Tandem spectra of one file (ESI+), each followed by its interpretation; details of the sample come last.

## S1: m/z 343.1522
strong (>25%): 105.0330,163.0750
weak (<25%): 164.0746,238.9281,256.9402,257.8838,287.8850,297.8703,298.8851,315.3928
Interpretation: [M+H]+ of C20H22O5; a weak lead is Di(propylene glycol) dibenzoate, CC(COCC(C)OC(=O)c1ccccc1)OC(=O)c1ccccc1 or something close to it. This scan alone may not settle the call. Confidence 0.69. RT = 686 s.
Structure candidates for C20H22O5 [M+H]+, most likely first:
Di(propylene glycol) dibenzoate, CC(COCC(C)OC(=O)c1ccccc1)OC(=O)c1ccccc1 0.39
3-(3-benzoyloxypropoxy)propyl benzoate, O=C(OCCCOCCCOC(=O)c1ccccc1)c1ccccc1 0.08
2-(2-benzoyloxypropoxy)propyl benzoate, CC(COC(=O)c1ccccc1)OCC(C)OC(=O)c1ccccc1 0.07
other 0.46
Peaks:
105.0330 = C7H5O+
163.0750 = C10H11O2+

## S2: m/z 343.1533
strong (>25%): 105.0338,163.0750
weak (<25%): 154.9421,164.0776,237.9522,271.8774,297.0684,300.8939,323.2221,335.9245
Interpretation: [M+H]+ of C20H22O5; a weak lead is Di(propylene glycol) dibenzoate, CC(COCC(C)OC(=O)c1ccccc1)OC(=O)c1ccccc1 or something close to it. This scan alone may not settle the call. Confidence 0.68. RT = 687 s.
Structure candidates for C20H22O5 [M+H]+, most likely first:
Di(propylene glycol) dibenzoate, CC(COCC(C)OC(=O)c1ccccc1)OC(=O)c1ccccc1 0.39
3-(3-benzoyloxypropoxy)propyl benzoate, O=C(OCCCOCCCOC(=O)c1ccccc1)c1ccccc1 0.04
2-(2-benzoyloxypropoxy)propyl benzoate, CC(COC(=O)c1ccccc1)OCC(C)OC(=O)c1ccccc1 0.04
other 0.53
Peaks:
105.0338 = C7H5O+
163.0750 = C10H11O2+

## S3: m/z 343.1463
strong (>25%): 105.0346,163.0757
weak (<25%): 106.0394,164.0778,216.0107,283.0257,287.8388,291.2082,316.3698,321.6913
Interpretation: Tentative composition C19H23N2O2S+. This scan alone may not settle the call. Confidence 0.69. RT = 689 s.
Peaks:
163.0757 = C10H11O2+
216.0107 = C11H6NO2S+

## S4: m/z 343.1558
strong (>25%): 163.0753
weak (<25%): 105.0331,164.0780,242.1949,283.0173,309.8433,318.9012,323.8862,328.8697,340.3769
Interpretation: [M+H]+ of C20H22O5; a weak lead is Di(propylene glycol) dibenzoate, CC(COCC(C)OC(=O)c1ccccc1)OC(=O)c1ccccc1 or something close to it. This scan alone may not settle the call. Confidence 0.65. RT = 691 s.
Structure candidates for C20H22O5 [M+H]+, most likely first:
Di(propylene glycol) dibenzoate, CC(COCC(C)OC(=O)c1ccccc1)OC(=O)c1ccccc1 0.42
2-(2-benzoyloxypropoxy)propyl benzoate, CC(COC(=O)c1ccccc1)OCC(C)OC(=O)c1ccccc1 0.03
other 0.55
Peaks:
105.0331 = C7H5O+
163.0753 = C10H11O2+

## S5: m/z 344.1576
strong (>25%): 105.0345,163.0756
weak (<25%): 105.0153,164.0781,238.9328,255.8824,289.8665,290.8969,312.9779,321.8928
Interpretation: [M+H]+ of C20H22O5; a weak lead is Di(propylene glycol) dibenzoate, CC(COCC(C)OC(=O)c1ccccc1)OC(=O)c1ccccc1 or something close to it. The selected precursor is its M+1 isotope peak. Confidence 0.53. RT = 702 s

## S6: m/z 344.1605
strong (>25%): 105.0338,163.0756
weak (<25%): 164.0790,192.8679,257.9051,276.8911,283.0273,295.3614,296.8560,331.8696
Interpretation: Candidate ion formulas, none certain: C18H22N3O4+ (score 0.67, explains 46%). Top candidate: [M+H]+ of C18H21N3O4. Assuming C18H22N3O4+: peaks explained: 163.0756 C10H11O2+, 105.0338 C7H5O+. RT = 703 s

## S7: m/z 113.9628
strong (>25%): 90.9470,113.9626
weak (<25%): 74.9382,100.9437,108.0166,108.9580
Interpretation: Reads as iron adduct ion (FeC2H4NO+). This scan alone may not settle the call. Confidence 0.89. RT = 707 s

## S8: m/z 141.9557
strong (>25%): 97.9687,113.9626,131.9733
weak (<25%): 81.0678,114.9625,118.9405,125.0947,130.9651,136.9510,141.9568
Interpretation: Reads as inorganic or metal-containing ion. Confidence 0.80. RT = 709 s

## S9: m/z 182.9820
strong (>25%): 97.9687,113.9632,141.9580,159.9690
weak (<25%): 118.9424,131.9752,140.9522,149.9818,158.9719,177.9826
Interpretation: Reads as inorganic or metal-containing ion. Confidence 0.80. RT = 709 s

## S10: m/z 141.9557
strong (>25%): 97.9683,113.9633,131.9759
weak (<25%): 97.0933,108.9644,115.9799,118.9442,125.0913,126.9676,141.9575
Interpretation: Reads as inorganic or metal-containing ion. Confidence 0.80. RT = 712 s

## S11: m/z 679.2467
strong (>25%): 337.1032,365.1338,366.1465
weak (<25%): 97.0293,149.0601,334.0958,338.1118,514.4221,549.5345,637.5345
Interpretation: Tentative composition C35H35N8O5S+. This scan alone may not settle the call. Confidence 0.73. RT = 738 s.
Structure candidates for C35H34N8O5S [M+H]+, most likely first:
[C-]#[N+]C(=Cc1cc2c(s1)-c1ccc(N(C)CCOC(=O)NCc3ccc(COc4nc(N)nc5nc[nH]c45)cc3)cc1C2(C)C)C(=O)OC 0.13
COC(=O)C(C#N)=Cc1cc2c(s1)-c1ccc(N(C)CCOC(=O)NCc3ccc(COc4nc(N)nc5nc[nH]c45)cc3)cc1C2(C)C 0.07
other 0.80
Peaks:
338.1118 = C18H16N3O4+

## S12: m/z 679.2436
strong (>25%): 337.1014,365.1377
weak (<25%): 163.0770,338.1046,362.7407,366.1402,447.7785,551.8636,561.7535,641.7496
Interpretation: C35H35N8O5S+; most likely C35H34N8O5S as [M+H]+. No structure assigned. This scan alone may not settle the call. Confidence 0.75. RT = 748 s.
Structure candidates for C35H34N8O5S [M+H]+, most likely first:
[C-]#[N+]C(=Cc1cc2c(s1)-c1ccc(N(C)CCOC(=O)NCc3ccc(COc4nc(N)nc5nc[nH]c45)cc3)cc1C2(C)C)C(=O)OC 0.21
COC(=O)C(C#N)=Cc1cc2c(s1)-c1ccc(N(C)CCOC(=O)NCc3ccc(COc4nc(N)nc5nc[nH]c45)cc3)cc1C2(C)C 0.09
other 0.70

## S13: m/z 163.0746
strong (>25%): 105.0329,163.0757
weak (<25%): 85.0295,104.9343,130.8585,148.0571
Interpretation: Tentative composition C10H11O2+. Confidence 0.54. RT = 757 s.
Structure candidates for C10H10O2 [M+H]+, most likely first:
Benzoylacetone, CC(=O)CC(=O)c1ccccc1 0.34
other 0.66
Peaks:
105.0329 = C7H5O+ (loss of C3H6O)
163.0757 = C10H11O2+ (precursor)

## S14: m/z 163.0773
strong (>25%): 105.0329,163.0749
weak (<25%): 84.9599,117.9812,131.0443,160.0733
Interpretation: C10H11O2+; most likely C10H10O2 as [M+H]+. No structure assigned. Confidence 0.75. RT = 782 s.
Structure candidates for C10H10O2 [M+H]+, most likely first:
Allyl benzoate, C=CCOC(=O)c1ccccc1 0.07
1-(7-methoxycyclohepta-1,3,4,6-tetraen-1-yl)ethanone, COC1=CC=C=CC=C1C(C)=O 0.06
Benzoylacetone, CC(=O)CC(=O)c1ccccc1 0.04
other 0.83
Peaks:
105.0329 = C7H5O+ (loss of C3H6O)
163.0749 = C10H11O2+ (precursor)

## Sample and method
Source: Homo sapiens
Instrument: maXis
Preparation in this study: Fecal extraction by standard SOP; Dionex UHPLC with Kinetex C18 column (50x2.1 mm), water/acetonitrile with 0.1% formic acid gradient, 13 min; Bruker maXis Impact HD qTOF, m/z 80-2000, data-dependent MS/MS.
Sample: material: feces
Study: Danone fermentation study
Repository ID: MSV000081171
